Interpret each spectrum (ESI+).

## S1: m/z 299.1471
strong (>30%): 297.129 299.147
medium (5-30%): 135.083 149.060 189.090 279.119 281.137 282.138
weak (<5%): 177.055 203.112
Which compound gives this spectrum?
Mass differences fit H2O to 281.137. Ion formula probably C13H24NaO6+. This scan alone may not settle the call. Elutes at 2.3 min.

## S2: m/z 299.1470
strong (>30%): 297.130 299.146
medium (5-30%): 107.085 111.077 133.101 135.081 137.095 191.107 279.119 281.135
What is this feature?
Mass differences fit H2O to 281.135, C6H10O5 to 137.095. Ion formula probably C13H24NaO6+. This scan alone may not settle the call. Elutes at 2.2 min.

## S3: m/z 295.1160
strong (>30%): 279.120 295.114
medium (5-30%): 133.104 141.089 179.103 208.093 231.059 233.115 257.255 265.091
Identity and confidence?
Formula: undetermined. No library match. Elutes at 2.2 min.

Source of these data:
Organism or sample type: Atta texana
Mass spectrometer: maXis
Sample: setting: fungus garden layer D; method: C18 reversed phase LC, maXis Q-TOF, ESI positive; extract: dichloromethane-methanol (2:1); material: fungus garden
Title: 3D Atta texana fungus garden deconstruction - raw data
